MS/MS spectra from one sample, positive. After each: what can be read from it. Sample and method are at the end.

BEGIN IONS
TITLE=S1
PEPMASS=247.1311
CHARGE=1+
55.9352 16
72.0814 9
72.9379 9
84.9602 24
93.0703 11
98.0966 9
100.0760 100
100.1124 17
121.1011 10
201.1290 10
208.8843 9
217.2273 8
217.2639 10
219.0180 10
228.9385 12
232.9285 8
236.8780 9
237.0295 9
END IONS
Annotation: By mass alone: 121.1011 C9H13+, 100.1124 C6H14N+, 100.0760 C5H10NO+, 98.0966 C6H12N+, 93.0703 C7H9+, 72.0814 C4H10N+. The spectrum may be mixed. Eluted at 4.3 min. Energy setting: 40.

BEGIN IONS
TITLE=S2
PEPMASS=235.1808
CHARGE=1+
55.9351 3
58.0659 4 C3H8N+ (C11H15NO lost)
72.0815 28 C4H10N+ (C10H13NO lost)
72.9378 4
84.9601 4
86.0970 100 C5H12N+ (C9H11NO lost)
88.0764 7 C4H10NO+ (C10H13N lost)
146.0599 7
148.0753 3
160.0757 18
174.9008 3
176.9842 4
192.9111 3
217.1342 3
217.1590 11
220.9053 6
221.9059 3
235.1796 38 C14H23N2O+ (precursor)
END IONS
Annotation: Ion C14H23N2O+, likely [M+H]+ of C14H22N2O; structure open. Likely class: Carboxylic acids and derivatives. Estimated probability 0.86. The spectrum may be mixed. Eluted at 4.3 min. Energy setting: 40.

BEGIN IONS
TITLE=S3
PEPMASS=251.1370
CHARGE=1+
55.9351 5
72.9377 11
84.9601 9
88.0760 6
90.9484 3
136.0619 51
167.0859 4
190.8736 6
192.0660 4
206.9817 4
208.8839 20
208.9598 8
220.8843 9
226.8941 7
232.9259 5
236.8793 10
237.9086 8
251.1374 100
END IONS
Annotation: The ion is C11H20N2NaO3+. This ion alone may not settle the call. Eluted at 4.3 min. Energy setting: 40.

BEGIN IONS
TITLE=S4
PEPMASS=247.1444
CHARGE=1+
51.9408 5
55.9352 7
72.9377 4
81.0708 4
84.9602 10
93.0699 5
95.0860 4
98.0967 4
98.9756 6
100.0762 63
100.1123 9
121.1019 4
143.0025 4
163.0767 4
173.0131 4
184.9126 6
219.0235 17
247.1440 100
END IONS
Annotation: By mass alone: 121.1019 C9H13+, 100.1123 C6H14N+, 100.0762 C5H10NO+, 98.0967 C6H12N+, 95.0860 C7H11+, 93.0699 C7H9+, 81.0708 C6H9+. Formula candidates: C14H19N2O2+ (48% of fragment height). The spectrum may be mixed. Eluted at 4.3 min. Energy setting: 40.

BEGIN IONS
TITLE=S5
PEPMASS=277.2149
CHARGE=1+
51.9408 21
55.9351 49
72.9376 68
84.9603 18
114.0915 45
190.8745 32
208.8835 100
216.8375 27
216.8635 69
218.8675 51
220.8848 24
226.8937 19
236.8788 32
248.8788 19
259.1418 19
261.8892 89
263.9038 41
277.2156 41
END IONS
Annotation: Reads as inorganic or metal-containing ion. Estimated probability 0.80. The spectrum may be mixed. Eluted at 4.3 min. Energy setting: 40.

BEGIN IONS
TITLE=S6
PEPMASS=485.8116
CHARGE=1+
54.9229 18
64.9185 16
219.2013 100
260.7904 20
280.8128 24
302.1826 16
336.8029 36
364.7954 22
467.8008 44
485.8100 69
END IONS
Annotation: Reads as inorganic or metal-containing ion. Estimated probability 0.65. Eluted at 4.3 min. Energy setting: 40.

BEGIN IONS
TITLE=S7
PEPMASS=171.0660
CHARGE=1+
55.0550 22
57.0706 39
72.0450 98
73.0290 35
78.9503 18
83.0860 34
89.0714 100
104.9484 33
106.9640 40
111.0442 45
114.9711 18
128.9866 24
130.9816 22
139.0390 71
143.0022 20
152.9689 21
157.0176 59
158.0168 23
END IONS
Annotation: Precursor loses C2H4O2 to 111.0442. By mass alone: 111.0442 C6H7O2+, 89.0714 C3H9N2O+, 83.0860 C6H11+, 73.0290 C3H5O2+, 57.0706 C4H9+, 55.0550 C4H7+. The spectrum may be mixed. Eluted at 4.3 min. Energy setting: 40.

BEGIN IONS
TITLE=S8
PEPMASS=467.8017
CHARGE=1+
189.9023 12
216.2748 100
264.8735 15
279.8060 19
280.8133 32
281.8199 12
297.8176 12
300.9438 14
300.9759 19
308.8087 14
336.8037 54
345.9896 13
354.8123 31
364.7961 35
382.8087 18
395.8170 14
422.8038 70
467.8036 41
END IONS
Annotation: Reads as inorganic or metal-containing ion. Estimated probability 0.80. Eluted at 4.3 min. Energy setting: 40.

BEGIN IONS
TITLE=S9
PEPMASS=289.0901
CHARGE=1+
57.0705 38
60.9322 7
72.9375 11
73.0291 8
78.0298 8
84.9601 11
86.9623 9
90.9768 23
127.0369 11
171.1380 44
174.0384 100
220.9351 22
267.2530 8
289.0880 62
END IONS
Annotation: By mass alone: 73.0291 C3H5O2+, 57.0705 C4H9+. The spectrum may be mixed. Eluted at 4.3 min. Energy setting: 40.

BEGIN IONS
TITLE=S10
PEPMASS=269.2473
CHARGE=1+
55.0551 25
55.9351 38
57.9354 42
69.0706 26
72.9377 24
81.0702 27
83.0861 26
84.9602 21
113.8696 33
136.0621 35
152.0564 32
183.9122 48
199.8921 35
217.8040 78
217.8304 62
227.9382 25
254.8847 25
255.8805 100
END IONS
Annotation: Best ion formula, uncertain: C17H33O2+. Some main peaks are unassigned, so the spectrum may be mixed. The spectrum may be mixed. Eluted at 4.3 min. Energy setting: 40.

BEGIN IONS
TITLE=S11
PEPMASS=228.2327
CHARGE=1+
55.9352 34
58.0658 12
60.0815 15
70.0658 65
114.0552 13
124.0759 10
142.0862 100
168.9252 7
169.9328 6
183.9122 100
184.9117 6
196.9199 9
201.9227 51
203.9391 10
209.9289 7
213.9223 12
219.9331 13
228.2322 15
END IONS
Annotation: By mass alone: 70.0658 C4H8N+, 60.0815 C3H10N+, 58.0658 C3H8N+. The spectrum may be mixed. Eluted at 4.3 min. Energy setting: 40.

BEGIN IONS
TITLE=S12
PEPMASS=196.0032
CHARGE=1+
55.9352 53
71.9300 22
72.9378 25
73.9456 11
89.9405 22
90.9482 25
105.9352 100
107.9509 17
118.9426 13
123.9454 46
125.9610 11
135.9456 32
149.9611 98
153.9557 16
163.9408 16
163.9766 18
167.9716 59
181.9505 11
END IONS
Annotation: Reads as inorganic or metal-containing ion. Estimated probability 0.80. Eluted at 4.3 min. Energy setting: 40.

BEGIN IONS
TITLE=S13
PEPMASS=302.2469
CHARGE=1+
55.0551 6 C4H7+
84.9599 4
124.0394 4
164.1074 11 C10H14NO+ (C10H18 lost)
171.8388 3
216.8853 4
220.1700 12 C14H22NO+ (C6H10 lost)
302.2476 100 C20H32NO+ (precursor)
END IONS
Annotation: Best ion formula, uncertain: C20H32NO+. Estimated probability 0.66. Eluted at 4.3 min. Energy setting: 40.

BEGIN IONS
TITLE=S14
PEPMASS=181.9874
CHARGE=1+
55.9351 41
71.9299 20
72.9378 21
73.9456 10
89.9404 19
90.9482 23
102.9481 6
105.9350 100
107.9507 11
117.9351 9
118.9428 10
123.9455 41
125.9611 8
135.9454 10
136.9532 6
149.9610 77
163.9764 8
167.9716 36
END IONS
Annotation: Reads as inorganic or metal-containing ion. Estimated probability 0.80. Eluted at 4.3 min. Energy setting: 40.

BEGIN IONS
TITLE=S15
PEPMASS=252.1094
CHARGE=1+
55.9350 6
81.0339 3
84.9600 9
90.0916 8
104.1071 7
117.0548 4 C5H9O3+ (C5H5N5 lost)
127.8867 2
136.0618 100 C5H6N5+ (C5H8O3 lost)
180.8881 4
185.9412 3
208.8829 4
210.8844 3
216.1399 5
216.1665 18
222.8844 5
226.8935 5
237.9085 8
238.8778 4
END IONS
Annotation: [M+H]+ of C10H13N5O3; a weak lead is cordycepin, Nc1ncnc2c1ncn2C1OC(CO)CC1O or something close to it. This scan alone may not settle the call. Estimated probability 0.55. Eluted at 4.3 min. Energy setting: 40.
Chance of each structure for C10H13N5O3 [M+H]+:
  cordycepin, Nc1ncnc2c1ncn2C1OC(CO)CC1O (18%)
  5'-deoxyadenosine, CC1OC(n2cnc3c(N)ncnc32)C(O)C1O (5%)
  none of these (77%)

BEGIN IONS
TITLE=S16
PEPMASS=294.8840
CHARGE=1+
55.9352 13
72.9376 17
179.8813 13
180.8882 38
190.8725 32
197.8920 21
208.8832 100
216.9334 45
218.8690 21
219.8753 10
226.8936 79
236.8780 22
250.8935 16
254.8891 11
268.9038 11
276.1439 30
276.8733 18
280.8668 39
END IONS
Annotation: Reads as inorganic or metal-containing ion. Estimated probability 0.80. The spectrum may be mixed. Eluted at 4.3 min. Energy setting: 40.

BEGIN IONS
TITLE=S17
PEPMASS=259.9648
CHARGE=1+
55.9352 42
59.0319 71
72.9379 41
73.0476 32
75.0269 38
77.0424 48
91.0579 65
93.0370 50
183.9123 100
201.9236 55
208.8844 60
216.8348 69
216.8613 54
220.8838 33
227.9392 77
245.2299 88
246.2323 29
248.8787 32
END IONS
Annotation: Precursor loses CH4O to 227.9392. The spectrum may be mixed. Eluted at 4.3 min. Energy setting: 40.

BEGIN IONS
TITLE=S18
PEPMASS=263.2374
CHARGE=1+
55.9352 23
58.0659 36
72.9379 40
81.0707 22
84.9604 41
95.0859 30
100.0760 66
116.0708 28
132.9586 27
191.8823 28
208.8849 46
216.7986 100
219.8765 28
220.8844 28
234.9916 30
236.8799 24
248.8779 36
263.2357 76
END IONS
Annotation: By mass alone: 95.0859 C7H11+, 81.0707 C6H9+, 58.0659 C3H8N+. The spectrum may be mixed. Eluted at 4.3 min. Energy setting: 40.

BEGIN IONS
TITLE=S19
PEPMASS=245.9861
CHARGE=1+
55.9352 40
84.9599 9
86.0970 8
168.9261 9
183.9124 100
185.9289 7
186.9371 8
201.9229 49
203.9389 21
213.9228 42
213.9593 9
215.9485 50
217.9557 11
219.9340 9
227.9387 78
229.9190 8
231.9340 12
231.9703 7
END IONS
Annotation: Reads as inorganic or metal-containing ion. Estimated probability 0.80. The spectrum may be mixed. Eluted at 4.3 min. Energy setting: 40.

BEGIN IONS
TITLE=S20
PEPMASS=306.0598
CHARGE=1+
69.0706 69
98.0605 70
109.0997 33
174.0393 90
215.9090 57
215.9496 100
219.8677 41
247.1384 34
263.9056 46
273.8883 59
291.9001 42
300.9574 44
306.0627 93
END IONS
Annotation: Best ion formula, uncertain: C10H13KN5O4+. This ion alone may not settle the call. The spectrum may be mixed. Eluted at 4.3 min. Energy setting: 40.

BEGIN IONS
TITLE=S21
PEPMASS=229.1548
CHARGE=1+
58.0658 2 C3H8N+ (C8H13NO3 lost)
59.0737 1
60.0815 3 C3H10N+ protonated trimethylamine
70.0658 15 C4H8N+ pyrrolinium (proline/pyrrolidine immonium)
96.0813 1
114.0551 2 C5H8NO2+ (C6H13NO lost)
114.0914 1 C6H12NO+ (C5H9NO2 lost)
116.0709 1
124.0760 2 C7H10NO+ (C4H11NO2 lost)
142.0863 22 C7H12NO2+ (C4H9NO lost)
144.9978 1
170.0814 1 C8H12NO3+ (C3H9N lost)
216.9444 1
229.1545 100 C11H21N2O3+ (precursor)
END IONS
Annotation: [M]+ of C11H21N2O3, probably Tmap, CC(C(=O)N1CCCC1C(=O)[O-])[N+](C)(C)C. Likely class: Carboxylic acids and derivatives. Estimated probability 0.70. Eluted at 4.3 min. Energy setting: 40.
Chance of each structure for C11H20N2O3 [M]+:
  Tmap, CC(C(=O)N1CCCC1C(=O)[O-])[N+](C)(C)C (70%)
  none of these (30%)

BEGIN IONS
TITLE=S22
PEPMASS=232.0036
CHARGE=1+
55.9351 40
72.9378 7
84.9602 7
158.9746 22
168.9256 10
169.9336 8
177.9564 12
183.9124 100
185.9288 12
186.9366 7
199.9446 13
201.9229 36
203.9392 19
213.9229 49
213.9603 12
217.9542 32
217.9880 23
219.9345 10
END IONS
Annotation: Reads as inorganic or metal-containing ion. Estimated probability 0.80. The spectrum may be mixed. Eluted at 4.3 min. Energy setting: 40.

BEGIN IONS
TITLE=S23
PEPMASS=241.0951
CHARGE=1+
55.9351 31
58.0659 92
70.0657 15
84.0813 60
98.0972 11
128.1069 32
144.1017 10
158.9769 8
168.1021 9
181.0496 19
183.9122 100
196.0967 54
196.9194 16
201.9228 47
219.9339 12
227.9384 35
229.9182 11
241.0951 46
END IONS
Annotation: By mass alone: 98.0972 C6H12N+, 84.0813 C5H10N+, 70.0657 C4H8N+, 58.0659 C3H8N+. The spectrum may be mixed. Eluted at 4.3 min. Energy setting: 40.

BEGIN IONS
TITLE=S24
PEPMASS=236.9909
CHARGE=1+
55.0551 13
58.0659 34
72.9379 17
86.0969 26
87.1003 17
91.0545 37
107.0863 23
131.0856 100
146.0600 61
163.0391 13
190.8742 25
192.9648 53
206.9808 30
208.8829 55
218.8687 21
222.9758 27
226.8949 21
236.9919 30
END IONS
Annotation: Precursor loses CH2O to 206.9808. The spectrum may be mixed. Eluted at 4.3 min. Energy setting: 40.

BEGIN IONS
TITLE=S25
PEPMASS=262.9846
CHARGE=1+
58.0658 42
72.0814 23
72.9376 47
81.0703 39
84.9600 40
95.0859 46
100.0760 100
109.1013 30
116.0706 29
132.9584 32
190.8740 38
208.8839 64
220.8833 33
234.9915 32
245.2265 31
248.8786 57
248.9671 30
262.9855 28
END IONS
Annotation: Precursor loses CO to 234.9915. By mass alone: 58.0658 C3H8N+. The spectrum may be mixed. Eluted at 4.3 min. Energy setting: 40.

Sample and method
Organism: Triticum aestivum
Mass spectrometer: Thermo Q Exactive HF-X Orbitrap
Material: grain
Strain: Zhengmai 7698
Extract: 80% methanol
Method: positive polarity, C18
Sample: sample source: wheat grains; chromatography: Reversed phase; Thermo Hypersil GOLD C18 (100 x 2.1mm, 1.9um)
Dataset: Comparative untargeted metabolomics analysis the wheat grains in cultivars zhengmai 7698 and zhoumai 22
